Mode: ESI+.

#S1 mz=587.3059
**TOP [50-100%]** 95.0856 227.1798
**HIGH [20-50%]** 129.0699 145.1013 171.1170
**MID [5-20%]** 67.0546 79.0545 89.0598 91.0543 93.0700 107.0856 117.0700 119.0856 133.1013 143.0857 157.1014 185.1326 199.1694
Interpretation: Tentative composition C29H47O12+. Retention 371 s.
Peak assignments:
227.1798 C17H23+
199.1694 C12H23O2+
185.1326 C14H17+
171.1170 C13H15+
157.1014 C12H13+
145.1013 C11H13+
143.0857 C11H11+
129.0699 C10H9+
119.0856 C9H11+
117.0700 C9H9+
107.0856 C8H11+
95.0856 C7H11+
93.0700 C7H9+
91.0543 C7H7+
89.0598 C4H9O2+
79.0545 C6H7+
67.0546 C5H7+

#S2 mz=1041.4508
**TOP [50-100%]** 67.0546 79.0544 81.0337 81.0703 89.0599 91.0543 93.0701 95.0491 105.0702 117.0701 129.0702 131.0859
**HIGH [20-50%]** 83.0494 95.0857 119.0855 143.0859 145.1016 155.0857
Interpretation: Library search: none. No formula scored well. Fragments with one fitting formula: 155.0857 C12H11+, 145.1016 C11H13+, 143.0859 C11H11+, 131.0859 C10H11+, 129.0702 C10H9+, 119.0855 C9H11+, 117.0701 C9H9+, 105.0702 C8H9+, 95.0857 C7H11+, 95.0491 C6H7O+, 93.0701 C7H9+, 91.0543 C7H7+, 89.0599 C4H9O2+, 83.0494 C5H7O+, 81.0703 C6H9+, 81.0337 C5H5O+, 79.0544 C6H7+, 67.0546 C5H7+. Retention 371 s.

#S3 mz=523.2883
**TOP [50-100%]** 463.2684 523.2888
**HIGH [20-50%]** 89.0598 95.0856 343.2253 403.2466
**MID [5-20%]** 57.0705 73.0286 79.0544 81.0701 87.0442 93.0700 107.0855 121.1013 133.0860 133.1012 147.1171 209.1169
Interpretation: Likely formula C26H44O9 ([M+Na]+, ion C26H44NaO9+). Retention 371 s.
Peak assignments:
523.2888 precursor
403.2466 C22H36NaO5+
343.2253 C20H32NaO3+
209.1169 C12H17O3+
147.1171 C11H15+
121.1013 C9H13+
107.0855 C8H11+
95.0856 C7H11+
93.0700 C7H9+
89.0598 C4H9O2+
87.0442 C4H7O2+
81.0701 C6H9+
79.0544 C6H7+
73.0286 C3H5O2+
57.0705 C4H9+

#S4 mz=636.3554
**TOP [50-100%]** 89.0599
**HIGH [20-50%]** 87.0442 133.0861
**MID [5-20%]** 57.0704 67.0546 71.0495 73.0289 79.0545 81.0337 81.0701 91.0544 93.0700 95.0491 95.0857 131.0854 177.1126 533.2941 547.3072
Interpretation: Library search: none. Tentative formulas, best first: C37H50NO8+, score 0.09. Fragments with one fitting formula: 131.0854 C10H11+, 95.0857 C7H11+, 95.0491 C6H7O+, 93.0700 C7H9+, 91.0544 C7H7+, 89.0599 C4H9O2+, 87.0442 C4H7O2+, 81.0701 C6H9+, 81.0337 C5H5O+, 79.0545 C6H7+, 73.0289 C3H5O2+, 71.0495 C4H7O+, 67.0546 C5H7+, 57.0704 C4H9+. Retention 372 s.

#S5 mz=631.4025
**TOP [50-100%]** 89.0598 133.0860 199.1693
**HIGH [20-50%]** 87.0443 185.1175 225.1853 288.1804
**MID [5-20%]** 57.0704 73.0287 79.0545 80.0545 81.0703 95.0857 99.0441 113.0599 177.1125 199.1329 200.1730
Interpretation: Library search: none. No formula scored well. Fragments with one fitting formula: 113.0599 C6H9O2+, 99.0441 C5H7O2+, 95.0857 C7H11+, 89.0598 C4H9O2+, 87.0443 C4H7O2+, 81.0703 C6H9+, 79.0545 C6H7+, 73.0287 C3H5O2+, 57.0704 C4H9+. Retention 372 s.

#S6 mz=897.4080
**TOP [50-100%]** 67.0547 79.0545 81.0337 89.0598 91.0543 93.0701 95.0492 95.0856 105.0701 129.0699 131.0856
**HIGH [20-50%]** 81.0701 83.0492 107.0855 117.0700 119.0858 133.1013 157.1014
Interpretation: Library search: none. No formula scored well. Fragments with one fitting formula: 157.1014 C12H13+, 131.0856 C10H11+, 129.0699 C10H9+, 119.0858 C9H11+, 117.0700 C9H9+, 107.0855 C8H11+, 105.0701 C8H9+, 95.0856 C7H11+, 95.0492 C6H7O+, 93.0701 C7H9+, 91.0543 C7H7+, 89.0598 C4H9O2+, 83.0492 C5H7O+, 81.0701 C6H9+, 81.0337 C5H5O+, 79.0545 C6H7+, 67.0547 C5H7+. Retention 372 s.

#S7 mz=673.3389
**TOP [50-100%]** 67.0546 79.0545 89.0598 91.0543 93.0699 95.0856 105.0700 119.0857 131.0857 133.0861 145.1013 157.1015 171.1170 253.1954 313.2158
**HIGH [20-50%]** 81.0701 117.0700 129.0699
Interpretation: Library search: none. Tentative formulas, best first: C28H53N2O16+, score 0.22. Fragments with one fitting formula: 171.1170 C13H15+, 157.1015 C12H13+, 145.1013 C11H13+, 131.0857 C10H11+, 129.0699 C10H9+, 119.0857 C9H11+, 117.0700 C9H9+, 105.0700 C8H9+, 95.0856 C7H11+, 93.0699 C7H9+, 91.0543 C7H7+, 89.0598 C4H9O2+, 81.0701 C6H9+, 79.0545 C6H7+, 67.0546 C5H7+. Retention 372 s.

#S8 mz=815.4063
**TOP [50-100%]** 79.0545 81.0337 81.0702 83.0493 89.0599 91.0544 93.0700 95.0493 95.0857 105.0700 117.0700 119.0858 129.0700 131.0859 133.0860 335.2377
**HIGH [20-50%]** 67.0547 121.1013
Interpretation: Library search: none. No formula scored well. Fragments with one fitting formula: 131.0859 C10H11+, 129.0700 C10H9+, 121.1013 C9H13+, 119.0858 C9H11+, 117.0700 C9H9+, 105.0700 C8H9+, 95.0857 C7H11+, 95.0493 C6H7O+, 93.0700 C7H9+, 91.0544 C7H7+, 89.0599 C4H9O2+, 83.0493 C5H7O+, 81.0702 C6H9+, 81.0337 C5H5O+, 79.0545 C6H7+, 67.0547 C5H7+. Retention 372 s.

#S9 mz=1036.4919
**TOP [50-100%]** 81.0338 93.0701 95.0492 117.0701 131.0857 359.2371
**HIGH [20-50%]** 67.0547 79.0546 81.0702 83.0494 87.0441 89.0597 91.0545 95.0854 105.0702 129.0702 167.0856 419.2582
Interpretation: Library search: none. No formula scored well. Fragments with one fitting formula: 131.0857 C10H11+, 129.0702 C10H9+, 117.0701 C9H9+, 105.0702 C8H9+, 95.0854 C7H11+, 95.0492 C6H7O+, 93.0701 C7H9+, 91.0545 C7H7+, 89.0597 C4H9O2+, 87.0441 C4H7O2+, 83.0494 C5H7O+, 81.0702 C6H9+, 81.0338 C5H5O+, 79.0546 C6H7+, 67.0547 C5H7+. Retention 373 s.

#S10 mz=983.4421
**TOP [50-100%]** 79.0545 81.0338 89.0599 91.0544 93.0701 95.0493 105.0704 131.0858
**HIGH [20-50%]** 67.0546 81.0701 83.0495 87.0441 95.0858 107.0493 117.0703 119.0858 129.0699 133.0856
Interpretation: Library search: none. No formula scored well. Fragments with one fitting formula: 131.0858 C10H11+, 129.0699 C10H9+, 119.0858 C9H11+, 117.0703 C9H9+, 107.0493 C7H7O+, 105.0704 C8H9+, 95.0858 C7H11+, 95.0493 C6H7O+, 93.0701 C7H9+, 91.0544 C7H7+, 89.0599 C4H9O2+, 87.0441 C4H7O2+, 83.0495 C5H7O+, 81.0701 C6H9+, 81.0338 C5H5O+, 79.0545 C6H7+, 67.0546 C5H7+. Retention 373 s.

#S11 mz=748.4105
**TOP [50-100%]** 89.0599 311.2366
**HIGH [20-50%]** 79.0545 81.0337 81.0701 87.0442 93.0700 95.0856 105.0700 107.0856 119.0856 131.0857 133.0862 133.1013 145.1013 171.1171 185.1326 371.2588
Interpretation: Likely formula C36H58O15 ([M+NH4]+, ion C36H62NO15+). A better scan would help confirm this. Retention 373 s.
Peak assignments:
371.2588 C24H35O3+
311.2366 C22H31O+
185.1326 C14H17+
171.1171 C13H15+
145.1013 C11H13+
131.0857 C10H11+
119.0856 C9H11+
107.0856 C8H11+
105.0700 C8H9+
95.0856 C7H11+
93.0700 C7H9+
89.0599 C4H9O2+
87.0442 C4H7O2+
81.0701 C6H9+
81.0337 C5H5O+
79.0545 C6H7+

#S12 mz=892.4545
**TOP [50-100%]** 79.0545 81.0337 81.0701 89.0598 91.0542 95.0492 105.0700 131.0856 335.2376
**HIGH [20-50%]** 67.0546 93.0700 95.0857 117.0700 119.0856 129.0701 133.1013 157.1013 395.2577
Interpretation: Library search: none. No formula scored well. Fragments with one fitting formula: 157.1013 C12H13+, 131.0856 C10H11+, 129.0701 C10H9+, 119.0856 C9H11+, 117.0700 C9H9+, 105.0700 C8H9+, 95.0857 C7H11+, 95.0492 C6H7O+, 93.0700 C7H9+, 91.0542 C7H7+, 89.0598 C4H9O2+, 81.0701 C6H9+, 81.0337 C5H5O+, 79.0545 C6H7+, 67.0546 C5H7+. Retention 373 s.

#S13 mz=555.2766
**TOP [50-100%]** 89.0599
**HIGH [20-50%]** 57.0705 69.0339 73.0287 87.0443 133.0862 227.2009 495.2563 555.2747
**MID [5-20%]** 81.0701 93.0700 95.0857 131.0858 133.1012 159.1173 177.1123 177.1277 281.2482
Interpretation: Tentative composition C26H44NaO11+. Another ion of the same compound would help confirm this. Retention 373 s.
Peak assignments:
555.2747 precursor
495.2563 C24H40NaO9+ (loss of C2H4O2)
281.2482 C18H33O2+
227.2009 C14H27O2+
177.1277 C12H17O+
159.1173 C12H15+
131.0858 C10H11+
95.0857 C7H11+
93.0700 C7H9+
89.0599 C4H9O2+
87.0443 C4H7O2+
81.0701 C6H9+
73.0287 C3H5O2+
69.0339 C4H5O+
57.0705 C4H9+

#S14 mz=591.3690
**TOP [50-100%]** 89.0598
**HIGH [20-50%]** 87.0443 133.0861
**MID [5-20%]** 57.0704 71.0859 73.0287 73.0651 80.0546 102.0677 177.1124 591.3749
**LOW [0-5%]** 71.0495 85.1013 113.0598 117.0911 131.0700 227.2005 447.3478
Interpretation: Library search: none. No formula scored well. Fragments with one fitting formula: 89.0598 C4H9O2+, 87.0443 C4H7O2+, 73.0651 C4H9O+, 73.0287 C3H5O2+, 71.0859 C5H11+, 57.0704 C4H9+. Retention 374 s.

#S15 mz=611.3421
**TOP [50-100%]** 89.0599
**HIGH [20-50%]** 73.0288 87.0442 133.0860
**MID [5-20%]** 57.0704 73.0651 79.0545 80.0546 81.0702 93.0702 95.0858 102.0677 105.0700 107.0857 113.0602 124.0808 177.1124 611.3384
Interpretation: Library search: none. Tentative formulas, best first: C32H51O11+, score 0.75. Under C32H51O11+: main product ions: 113.0602 C6H9O2+, 107.0857 C8H11+, 105.0700 C8H9+, 95.0858 C7H11+, 93.0702 C7H9+, 89.0599 C4H9O2+, 87.0442 C4H7O2+, 81.0702 C6H9+, 79.0545 C6H7+, 73.0651 C4H9O+, 73.0288 C3H5O2+, 57.0704 C4H9+. Retention 374 s.

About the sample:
Acquired on: Q Exactive
This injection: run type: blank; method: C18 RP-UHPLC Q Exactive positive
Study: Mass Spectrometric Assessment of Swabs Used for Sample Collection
